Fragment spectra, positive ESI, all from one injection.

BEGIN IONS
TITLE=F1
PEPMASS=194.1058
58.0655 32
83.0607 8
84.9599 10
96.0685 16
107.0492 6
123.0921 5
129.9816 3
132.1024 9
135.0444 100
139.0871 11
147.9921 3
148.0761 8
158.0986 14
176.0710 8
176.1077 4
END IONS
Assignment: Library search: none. No formula scored well. Low-mass fragments fit 139.0871 C7H11N2O+, 123.0921 C7H11N2+, 83.0607 C4H7N2+, 58.0655 C3H8N+. Eluted at 518 s.

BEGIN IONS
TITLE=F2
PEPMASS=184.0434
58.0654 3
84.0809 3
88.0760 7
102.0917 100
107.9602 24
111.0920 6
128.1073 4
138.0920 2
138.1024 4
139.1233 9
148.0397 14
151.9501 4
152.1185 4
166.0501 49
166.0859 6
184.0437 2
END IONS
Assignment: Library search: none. No formula scored well. Eluted at 519 s.

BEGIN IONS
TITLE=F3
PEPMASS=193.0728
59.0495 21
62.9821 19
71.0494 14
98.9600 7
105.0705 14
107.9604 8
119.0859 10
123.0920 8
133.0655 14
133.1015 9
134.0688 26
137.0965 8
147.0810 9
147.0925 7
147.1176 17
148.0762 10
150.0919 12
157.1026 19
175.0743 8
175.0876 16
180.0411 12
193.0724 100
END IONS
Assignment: Ion formula probably C8H9N4O2+. This scan alone may not settle the call. Eluted at 520 s.

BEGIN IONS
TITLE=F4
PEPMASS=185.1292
69.0701 19 C5H9+ (C4H8N2O2 lost)
81.0703 12 C6H9+ (C3H8N2O2 lost)
83.0857 13 C6H11+ (C3H6N2O2 lost)
85.0651 13 C5H9O+ (C4H8N2O lost)
93.0703 19 C7H9+ (C2H8N2O2 lost)
95.0494 14 C6H7O+ (C3H10N2O lost)
102.0917 33 C5H12NO+ (C4H5NO lost)
103.0948 34
107.0856 27 C8H11+ (CH6N2O2 lost)
108.9610 28
111.0444 100 C6H7O2+ (C3H10N2 lost)
112.0759 22 C6H10NO+ (C3H7NO lost)
121.0652 16 C8H9O+ (CH8N2O lost)
121.1017 28
123.0445 36
125.0963 14 C8H13O+ (CH4N2O lost)
137.0602 35
139.1124 15
149.0602 43
149.0965 14
167.1073 12
185.1285 25 C9H17N2O2+ (precursor)
END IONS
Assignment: Ion formula probably C9H17N2O2+. Confidence 0.89. Eluted at 520 s.

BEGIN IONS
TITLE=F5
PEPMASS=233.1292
59.0494 80 C3H7O+ (C10H10N2O lost)
81.0227 23
100.0397 21 C4H6NO2+ (C9H11N lost)
105.0569 23 C7H7N+•
108.0450 29 C6H6NO+ (C7H11NO lost)
141.0665 32 C6H9N2O2+ (C7H8 lost)
145.0650 27 C10H9O+ (C3H8N2O lost)
145.1016 30 C11H13+ (C2H4N2O2 lost)
161.0723 37 C9H9N2O+ (C4H8O lost)
173.0721 31 C10H9N2O+ (C3H8O lost)
173.0968 32 C12H13O+ (CH4N2O lost)
174.0993 32
187.0872 95 C11H11N2O+ (C2H6O lost)
189.1032 60 C11H13N2O+ (C2H4O lost)
215.0821 72
233.1304 100 C13H17N2O2+ (precursor)
END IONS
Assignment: Ion formula probably C13H17N2O2+. Confidence 0.78. Eluted at 520 s.

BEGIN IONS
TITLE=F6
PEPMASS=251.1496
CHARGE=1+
59.0496 100 C3H7O+ (C8H16O5 lost)
98.9845 15
117.0550 42 C5H9O3+ (C6H14O3 lost)
END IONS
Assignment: Ion C11H23O6+, likely [M+H]+ of C11H22O6; structure open. Confidence 0.84. Eluted at 521 s.

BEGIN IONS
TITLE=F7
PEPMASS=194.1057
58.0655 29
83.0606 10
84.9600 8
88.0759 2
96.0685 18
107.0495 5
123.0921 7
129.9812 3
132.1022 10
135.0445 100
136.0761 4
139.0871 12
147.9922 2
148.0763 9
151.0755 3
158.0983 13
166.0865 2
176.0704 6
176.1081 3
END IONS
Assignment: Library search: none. No formula scored well. Low-mass fragments fit 139.0871 C7H11N2O+, 123.0921 C7H11N2+, 83.0606 C4H7N2+, 58.0655 C3H8N+. Eluted at 522 s.

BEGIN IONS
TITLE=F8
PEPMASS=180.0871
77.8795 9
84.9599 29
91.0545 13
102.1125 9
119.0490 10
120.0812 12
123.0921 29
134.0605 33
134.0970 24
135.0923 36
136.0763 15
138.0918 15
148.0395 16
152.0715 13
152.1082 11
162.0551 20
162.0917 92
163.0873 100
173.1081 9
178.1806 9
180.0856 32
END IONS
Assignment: Ion formula probably C6H14NO5+. This spectrum alone may not be enough to confirm it. Much of the strong signal is not assigned to this ion. Eluted at 522 s.

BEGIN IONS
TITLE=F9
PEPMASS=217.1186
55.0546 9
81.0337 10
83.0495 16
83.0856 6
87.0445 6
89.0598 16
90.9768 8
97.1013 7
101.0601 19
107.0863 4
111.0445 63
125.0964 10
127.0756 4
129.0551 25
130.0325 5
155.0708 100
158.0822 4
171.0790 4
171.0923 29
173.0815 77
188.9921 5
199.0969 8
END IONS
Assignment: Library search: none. Ranked ion formulas (unconfirmed): C9H17N2O4+ 0.41. Low-mass fragments fit 173.0815 C8H13O4+, 155.0708 C8H11O3+, 129.0551 C6H9O3+, 125.0964 C8H13O+, 111.0445 C6H7O2+, 101.0601 C5H9O2+, 97.1013 C7H13+, 89.0598 C4H9O2+, 87.0445 C4H7O2+, 83.0856 C6H11+, 83.0495 C5H7O+, 81.0337 C5H5O+, 55.0546 C4H7+. Often a marker: 89.0598 (polyethylene glycol unit); isomers are possible. Eluted at 523 s.

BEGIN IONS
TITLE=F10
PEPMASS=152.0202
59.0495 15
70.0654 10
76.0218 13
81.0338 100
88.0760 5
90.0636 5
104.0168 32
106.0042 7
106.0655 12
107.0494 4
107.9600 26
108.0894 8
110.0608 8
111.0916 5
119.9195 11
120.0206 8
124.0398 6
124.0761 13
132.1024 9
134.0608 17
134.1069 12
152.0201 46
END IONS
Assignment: Ion formula probably C4H10NOS2+. This scan alone may not settle the call. Eluted at 524 s.

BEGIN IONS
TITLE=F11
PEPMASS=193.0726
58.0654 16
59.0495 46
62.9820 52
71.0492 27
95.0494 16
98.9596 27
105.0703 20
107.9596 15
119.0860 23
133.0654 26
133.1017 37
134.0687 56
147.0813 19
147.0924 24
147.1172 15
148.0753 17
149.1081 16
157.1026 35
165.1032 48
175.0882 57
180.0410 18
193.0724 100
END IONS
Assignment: Ion formula probably C8H9N4O2+. This scan alone may not settle the call. Eluted at 524 s.

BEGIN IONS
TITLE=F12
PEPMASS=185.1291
69.0702 15 C5H9+ (C4H8N2O2 lost)
79.0547 10 C6H7+ (C3H10N2O2 lost)
93.0704 16 C7H9+ (C2H8N2O2 lost)
97.0654 12 C6H9O+ (C3H8N2O lost)
102.0918 35 C5H12NO+ (C4H5NO lost)
103.0950 27
107.0860 18 C8H11+ (CH6N2O2 lost)
108.9616 26
109.0653 11 C7H9O+ (C2H8N2O lost)
111.0445 100 C6H7O2+ (C3H10N2 lost)
111.0808 11 C7H11O+ (C2H6N2O lost)
112.0758 26 C6H10NO+ (C3H7NO lost)
121.0653 16 C8H9O+ (CH8N2O lost)
121.1018 13
123.0446 29
125.0600 10 C7H9O2+ (C2H8N2 lost)
125.0965 13 C8H13O+ (CH4N2O lost)
137.0605 52
139.1127 11
149.0604 50
167.0538 14
185.1301 26 C9H17N2O2+ (precursor)
END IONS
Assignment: Ion formula probably C9H17N2O2+. Confidence 0.89. Eluted at 524 s.

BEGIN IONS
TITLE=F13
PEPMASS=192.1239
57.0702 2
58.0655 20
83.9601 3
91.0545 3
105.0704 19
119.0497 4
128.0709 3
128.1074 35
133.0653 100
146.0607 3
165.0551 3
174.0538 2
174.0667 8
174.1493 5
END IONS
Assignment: Ion formula probably C8H18NO4+. This spectrum alone may not be enough to confirm it. Eluted at 524 s.

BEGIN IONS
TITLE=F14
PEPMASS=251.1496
57.0339 2
59.0496 100 C3H7O+ (C8H16O5 lost)
98.9845 64
117.0550 31 C5H9O3+ (C6H14O3 lost)
117.0914 2
233.0673 7
251.1476 2 C11H23O6+ (precursor)
END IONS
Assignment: Ion C11H23O6+, likely [M+H]+ of C11H22O6; structure open. Confidence 0.83. Eluted at 524 s.

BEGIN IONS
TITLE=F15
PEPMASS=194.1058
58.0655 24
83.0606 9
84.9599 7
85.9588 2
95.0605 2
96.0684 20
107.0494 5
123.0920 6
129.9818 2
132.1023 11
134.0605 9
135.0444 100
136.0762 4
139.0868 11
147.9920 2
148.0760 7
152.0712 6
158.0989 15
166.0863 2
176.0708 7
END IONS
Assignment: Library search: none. No formula scored well. Low-mass fragments fit 152.0712 C8H10NO2+, 139.0868 C7H11N2O+, 123.0920 C7H11N2+, 83.0606 C4H7N2+, 58.0655 C3H8N+. Eluted at 525 s.

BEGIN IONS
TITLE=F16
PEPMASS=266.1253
59.0495 10 C3H7O+
117.0551 8 C5H9O3+ (C6H7N5 lost)
150.0779 100 C6H8N5+ (C5H8O3 lost)
157.0502 8
182.0500 15
194.0502 63
231.0692 7
248.0954 11
END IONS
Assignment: Ion C11H16N5O3+, likely [M+H]+ of C11H15N5O3; structure open. This scan alone may not settle the call. Confidence 0.92. Eluted at 526 s.
Possible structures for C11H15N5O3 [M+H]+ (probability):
  0.20 N6-Methyl-deoxyadenosine, CNc1ncnc2c1ncn2C1CC(O)C(CO)O1
  0.80 not listed

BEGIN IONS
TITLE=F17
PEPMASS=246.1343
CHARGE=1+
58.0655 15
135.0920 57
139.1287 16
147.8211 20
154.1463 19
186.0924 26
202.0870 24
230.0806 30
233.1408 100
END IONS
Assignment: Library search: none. No formula scored well. Low-mass fragments fit 135.0920 C8H11N2+, 58.0655 C3H8N+. Eluted at 527 s.

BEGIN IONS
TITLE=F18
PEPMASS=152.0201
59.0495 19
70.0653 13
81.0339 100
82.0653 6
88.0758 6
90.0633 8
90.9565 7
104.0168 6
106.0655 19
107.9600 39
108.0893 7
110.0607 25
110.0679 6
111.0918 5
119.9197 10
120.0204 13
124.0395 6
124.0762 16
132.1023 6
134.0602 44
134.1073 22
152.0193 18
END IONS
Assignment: Ion formula probably C4H10NOS2+. This scan alone may not settle the call. Eluted at 527 s.

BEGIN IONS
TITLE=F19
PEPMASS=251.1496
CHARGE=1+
59.0495 100 C3H7O+ (C8H16O5 lost)
98.9845 32
117.0550 37 C5H9O3+ (C6H14O3 lost)
END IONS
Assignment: Ion C11H23O6+, likely [M+H]+ of C11H22O6; structure open. Confidence 0.84. Eluted at 528 s.

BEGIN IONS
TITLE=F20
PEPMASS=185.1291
69.0701 12 C5H9+ (C4H8N2O2 lost)
81.0701 14 C6H9+ (C3H8N2O2 lost)
83.0858 12 C6H11+ (C3H6N2O2 lost)
93.0701 15 C7H9+ (C2H8N2O2 lost)
102.0919 31 C5H12NO+ (C4H5NO lost)
103.0949 25
107.0863 23 C8H11+ (CH6N2O2 lost)
108.9615 24
109.0653 14 C7H9O+ (C2H8N2O lost)
111.0445 100 C6H7O2+ (C3H10N2 lost)
112.0761 24 C6H10NO+ (C3H7NO lost)
121.0652 16 C8H9O+ (CH8N2O lost)
121.1014 17
123.0446 27
125.0603 27 C7H9O2+ (C2H8N2 lost)
137.0600 39
139.1122 13
149.0603 42
153.0551 38
167.0538 16
167.1073 13
185.1295 27 C9H17N2O2+ (precursor)
END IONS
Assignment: Ion formula probably C9H17N2O2+. Confidence 0.89. Eluted at 528 s.

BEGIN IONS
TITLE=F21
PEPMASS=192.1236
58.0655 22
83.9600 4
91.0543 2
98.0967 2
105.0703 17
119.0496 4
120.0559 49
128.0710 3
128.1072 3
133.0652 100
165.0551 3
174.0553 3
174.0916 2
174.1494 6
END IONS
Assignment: Ion formula probably C8H18NO4+. This spectrum alone may not be enough to confirm it. Eluted at 529 s.

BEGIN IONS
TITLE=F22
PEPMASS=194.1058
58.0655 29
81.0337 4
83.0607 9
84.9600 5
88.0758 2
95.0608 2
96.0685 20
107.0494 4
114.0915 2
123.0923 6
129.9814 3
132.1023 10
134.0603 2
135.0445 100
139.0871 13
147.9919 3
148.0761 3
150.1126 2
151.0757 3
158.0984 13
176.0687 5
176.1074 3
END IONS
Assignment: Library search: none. No formula scored well. Low-mass fragments fit 139.0871 C7H11N2O+, 123.0923 C7H11N2+, 83.0607 C4H7N2+, 58.0655 C3H8N+. Eluted at 529 s.

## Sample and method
Instrument: Q Exactive
Preparation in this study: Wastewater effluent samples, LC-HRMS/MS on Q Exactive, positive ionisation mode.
Method: positive mode LC-MS/MS Q Exactive
Material: wastewater effluent
Dataset: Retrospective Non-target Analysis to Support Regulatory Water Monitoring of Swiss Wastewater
